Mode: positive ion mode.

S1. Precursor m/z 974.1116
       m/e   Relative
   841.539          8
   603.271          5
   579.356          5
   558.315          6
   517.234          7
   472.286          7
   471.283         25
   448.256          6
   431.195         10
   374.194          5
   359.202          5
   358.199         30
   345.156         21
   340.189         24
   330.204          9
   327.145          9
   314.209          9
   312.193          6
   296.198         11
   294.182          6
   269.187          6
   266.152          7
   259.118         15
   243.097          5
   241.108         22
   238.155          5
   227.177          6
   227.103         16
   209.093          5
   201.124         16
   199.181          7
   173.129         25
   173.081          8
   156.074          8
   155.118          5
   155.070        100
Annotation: Low-mass fragments fit 173.129 C8H17N2O2+, 155.118 C8H15N2O+, 155.070 C8H11O3+. Eluted at 623 s.

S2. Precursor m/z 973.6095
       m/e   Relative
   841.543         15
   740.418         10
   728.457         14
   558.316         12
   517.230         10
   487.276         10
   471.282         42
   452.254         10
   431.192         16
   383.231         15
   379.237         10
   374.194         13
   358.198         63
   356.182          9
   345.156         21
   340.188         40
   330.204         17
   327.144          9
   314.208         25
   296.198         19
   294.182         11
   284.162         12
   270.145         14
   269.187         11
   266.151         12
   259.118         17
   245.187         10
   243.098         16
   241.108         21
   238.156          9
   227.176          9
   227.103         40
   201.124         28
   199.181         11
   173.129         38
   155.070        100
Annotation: Low-mass fragments fit 173.129 C8H17N2O2+, 155.070 C8H11O3+. Eluted at 623 s.

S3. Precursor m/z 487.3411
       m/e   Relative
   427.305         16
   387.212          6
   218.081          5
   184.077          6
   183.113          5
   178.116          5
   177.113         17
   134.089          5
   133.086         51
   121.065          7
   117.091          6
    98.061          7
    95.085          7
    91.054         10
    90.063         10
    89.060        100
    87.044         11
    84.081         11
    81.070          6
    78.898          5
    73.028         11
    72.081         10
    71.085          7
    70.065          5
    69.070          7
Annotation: Low-mass fragments fit 133.086 C6H13O3+, 121.065 C8H9O+, 117.091 C6H13O2+, 98.061 C5H8NO+, 95.085 C7H11+, 91.054 C7H7+, 89.060 C4H9O2+, 87.044 C4H7O2+, 84.081 C5H10N+, 81.070 C6H9+, 73.028 C3H5O2+, 72.081 C4H10N+, 71.085 C5H11+, 69.070 C5H9+. Commonly read as 133.086 (polyethylene glycol unit), 89.060 (polyethylene glycol unit), though other structures fit. Eluted at 637 s.

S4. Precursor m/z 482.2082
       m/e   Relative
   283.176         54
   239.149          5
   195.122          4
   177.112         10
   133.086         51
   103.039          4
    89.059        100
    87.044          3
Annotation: Formula candidates: C16H36NO15+ (94% of fragment height). If C16H36NO15+: main product ions: 283.176 C12H27O7+, 239.149 C10H23O6+, 195.122 C8H19O5+, 177.112 C8H17O4+, 133.086 C6H13O3+, 89.059 C4H9O2+. Eluted at 631 s.

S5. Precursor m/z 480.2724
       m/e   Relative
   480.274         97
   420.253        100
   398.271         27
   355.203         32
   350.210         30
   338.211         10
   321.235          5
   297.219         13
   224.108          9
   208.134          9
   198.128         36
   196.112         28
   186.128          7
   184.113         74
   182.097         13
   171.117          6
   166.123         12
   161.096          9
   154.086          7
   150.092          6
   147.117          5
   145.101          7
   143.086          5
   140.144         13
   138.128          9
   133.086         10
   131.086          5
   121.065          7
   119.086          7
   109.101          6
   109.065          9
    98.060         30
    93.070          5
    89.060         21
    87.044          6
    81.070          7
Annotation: Ion C27H39NNaO5+, likely [M+Na]+ of C27H39NO5; structure open. A better scan would help confirm this. Eluted at 634 s.
Fragment ions: 81.070 C6H9+; 87.044 C4H7O2+; 93.070 C7H9+; 98.060 C5H8NO+; 109.065 C7H9O+; 109.101 C8H13+; 119.086 C9H11+; 121.065 C8H9O+; 131.086 C10H11+; 138.128 C9H16N+; 140.144 C9H18N+; 143.086 C11H11+; 145.101 C11H13+; 147.117 C11H15+; 150.092 C9H12NO+; 154.086 C8H12NO2+; 161.096 C11H13O+; 166.123 C10H16NO+; 171.117 C13H15+; 182.097 C13H12N+; 184.113 C13H14N+; 186.128 C13H16N+; 196.112 C14H14N+; 198.128 C14H16N+; 208.134 C12H18NO2+; 224.108 C15H14NO+; 297.219 C19H30NaO+; 338.211 C22H28NO2+; 420.253 C27H34NO3+ loss of H5NaO2; 480.274 precursor

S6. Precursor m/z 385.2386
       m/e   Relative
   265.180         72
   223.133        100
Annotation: Formula candidates: C24H33O4+ (94% of fragment height). If C24H33O4+: assigned ions: 265.180 C16H25O3+, 223.133 C13H19O3+. Eluted at 634 s.

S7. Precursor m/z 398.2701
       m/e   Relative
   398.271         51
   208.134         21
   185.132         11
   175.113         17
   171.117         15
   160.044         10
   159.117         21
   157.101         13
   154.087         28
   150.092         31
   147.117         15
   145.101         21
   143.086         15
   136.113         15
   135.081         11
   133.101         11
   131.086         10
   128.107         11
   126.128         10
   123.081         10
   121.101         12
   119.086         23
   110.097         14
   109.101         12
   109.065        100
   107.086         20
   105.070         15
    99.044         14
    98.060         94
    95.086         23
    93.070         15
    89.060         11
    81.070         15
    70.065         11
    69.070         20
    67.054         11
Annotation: Best ion formula, uncertain: C25H36NO3+. Eluted at 634 s.
Fragment ions: 67.054 C5H7+; 69.070 C5H9+; 70.065 C4H8N+; 81.070 C6H9+; 93.070 C7H9+; 95.086 C7H11+; 98.060 C5H8NO+; 99.044 C5H7O2+; 105.070 C8H9+; 107.086 C8H11+; 109.065 C7H9O+; 109.101 C8H13+; 110.097 C7H12N+; 119.086 C9H11+; 121.101 C9H13+; 123.081 C8H11O+; 126.128 C8H16N+; 128.107 C7H14NO+; 131.086 C10H11+; 133.101 C10H13+; 135.081 C9H11O+; 136.113 C9H14N+; 143.086 C11H11+; 145.101 C11H13+; 147.117 C11H15+; 150.092 C9H12NO+; 154.087 C8H12NO2+; 157.101 C12H13+; 159.117 C12H15+; 171.117 C13H15+; 185.132 C14H17+; 398.271 precursor

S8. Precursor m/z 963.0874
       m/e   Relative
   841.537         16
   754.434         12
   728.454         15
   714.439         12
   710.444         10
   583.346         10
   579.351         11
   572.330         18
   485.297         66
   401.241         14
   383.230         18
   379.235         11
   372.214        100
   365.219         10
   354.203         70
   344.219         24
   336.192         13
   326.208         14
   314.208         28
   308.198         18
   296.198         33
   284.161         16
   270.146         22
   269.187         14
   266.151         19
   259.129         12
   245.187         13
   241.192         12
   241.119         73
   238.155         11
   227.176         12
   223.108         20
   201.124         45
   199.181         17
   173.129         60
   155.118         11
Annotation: Low-mass fragments fit 173.129 C8H17N2O2+, 155.118 C8H15N2O+. Eluted at 627 s.

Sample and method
Source: Burkholderia
Mass spectrometer: Orbitrap ID-X
Run details: medium: 2S4G; extract: butanol; method: Orbitrap ID-X LC-MS/MS
Project: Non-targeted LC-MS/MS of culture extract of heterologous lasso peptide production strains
